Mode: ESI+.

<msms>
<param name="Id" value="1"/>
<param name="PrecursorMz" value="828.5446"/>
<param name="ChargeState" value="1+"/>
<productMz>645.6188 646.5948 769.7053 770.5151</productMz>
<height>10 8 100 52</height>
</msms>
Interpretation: Composition C46H80NNaO8P+; not identified further. A better scan would help confirm this. Much of the strong signal is not assigned to this ion. Observed at 48.1 min.

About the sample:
Organism: Mus musculus
Acquired on: LTQ Orbitrap Velos
Run details: method: lipidomics LC-MS/MS positive mode, LTQ Orbitrap Velos; material: lung; time: 7 days
Data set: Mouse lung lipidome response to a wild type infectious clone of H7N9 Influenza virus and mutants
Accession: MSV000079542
